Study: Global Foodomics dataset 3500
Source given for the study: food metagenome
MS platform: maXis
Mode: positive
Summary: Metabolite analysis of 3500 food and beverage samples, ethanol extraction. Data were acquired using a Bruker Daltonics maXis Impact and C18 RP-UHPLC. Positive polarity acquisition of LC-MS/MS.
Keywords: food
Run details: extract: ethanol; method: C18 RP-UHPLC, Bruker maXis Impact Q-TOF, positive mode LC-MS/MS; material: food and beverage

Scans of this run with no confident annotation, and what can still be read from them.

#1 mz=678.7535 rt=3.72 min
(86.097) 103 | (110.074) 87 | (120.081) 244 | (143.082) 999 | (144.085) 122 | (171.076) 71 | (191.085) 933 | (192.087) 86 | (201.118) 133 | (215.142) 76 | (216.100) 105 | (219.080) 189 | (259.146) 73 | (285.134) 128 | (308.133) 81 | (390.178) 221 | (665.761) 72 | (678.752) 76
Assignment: Fragments with one fitting formula: 143.082 C6H11N2O2+, 120.081 C8H10N+, 86.097 C5H12N+. Possible markers: 120.081 (phenylalanine immonium). Formula: undetermined. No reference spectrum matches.

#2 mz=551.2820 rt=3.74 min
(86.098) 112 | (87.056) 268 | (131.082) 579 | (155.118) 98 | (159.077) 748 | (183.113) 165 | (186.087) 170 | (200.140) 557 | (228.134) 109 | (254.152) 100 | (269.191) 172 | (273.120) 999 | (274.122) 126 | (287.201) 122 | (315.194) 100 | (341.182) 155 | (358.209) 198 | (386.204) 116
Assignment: Fragments with one fitting formula: 159.077 C6H11N2O3+, 131.082 C5H11N2O2+, 87.056 C3H7N2O+. Formula: undetermined. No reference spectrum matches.

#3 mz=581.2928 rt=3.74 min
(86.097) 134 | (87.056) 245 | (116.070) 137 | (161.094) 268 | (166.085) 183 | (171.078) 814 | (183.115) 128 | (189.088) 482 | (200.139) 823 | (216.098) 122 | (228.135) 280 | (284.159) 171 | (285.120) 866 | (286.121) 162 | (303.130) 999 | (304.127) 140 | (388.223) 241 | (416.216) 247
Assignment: Best ion formula, uncertain: C26H41N6O9+. Estimated probability 0.52.
Annotated peaks: 86.097 C5H12N+ | 87.056 C3H7N2O+ | 116.070 C5H10NO2+ | 166.085 C7H10N4O+• | 171.078 C7H11N2O3+ | 189.088 C7H13N2O4+ | 200.139 C9H18N3O2+ | 216.098 C8H14N3O4+ | 228.135 C10H18N3O3+ | 303.130 C11H19N4O6+ | 304.127 C10H18N5O6+ | 416.216 C17H30N5O7+
Ranked candidates for C26H40N6O9 [M+H]+: 12% CC(C)CC(NC(=O)C(NC(=O)C(N)CO)C(C)O)C(=O)NC(CC(N)=O)C(=O)NC(Cc1ccccc1)C(=O)O | 6% CCC(C)C(N)C(=O)NC(CC(N)=O)C(=O)NC(CO)C(=O)NC(C(=O)NC(Cc1ccccc1)C(=O)O)C(C)O (in silico) | 82% other
